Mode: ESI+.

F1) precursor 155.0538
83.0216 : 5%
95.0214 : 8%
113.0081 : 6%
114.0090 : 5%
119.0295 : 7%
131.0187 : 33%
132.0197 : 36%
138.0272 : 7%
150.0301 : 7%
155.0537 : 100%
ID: Ion formula probably C3H8N4NaO2+. This scan alone may not settle the call. RT 0.3 min.

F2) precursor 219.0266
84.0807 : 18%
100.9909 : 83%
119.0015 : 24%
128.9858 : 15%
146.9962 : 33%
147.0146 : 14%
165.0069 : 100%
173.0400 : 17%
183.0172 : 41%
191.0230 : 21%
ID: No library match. Formula: undetermined. RT 0.3 min.

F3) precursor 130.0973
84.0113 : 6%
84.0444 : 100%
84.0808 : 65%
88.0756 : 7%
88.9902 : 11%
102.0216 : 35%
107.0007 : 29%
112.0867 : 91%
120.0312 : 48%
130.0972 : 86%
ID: Likely formula C5H11N3O ([M+H]+, ion C5H12N3O+). (p = 0.74). RT 0.3 min.
Fragment ions: 84.0444: C4H6NO+ loss of CH6N2; 88.0756: C4H10NO+ loss of CH2N2; 112.0867: C5H10N3+ loss of H2O; 130.0972: C5H12N3O+ precursor

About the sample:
Organism listed for the study: Homo sapiens
MS platform: Q Exactive
Preparation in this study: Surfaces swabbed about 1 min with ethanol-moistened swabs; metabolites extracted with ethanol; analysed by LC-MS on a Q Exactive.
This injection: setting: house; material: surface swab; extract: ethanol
Title: Homechem LCMS data
Keywords: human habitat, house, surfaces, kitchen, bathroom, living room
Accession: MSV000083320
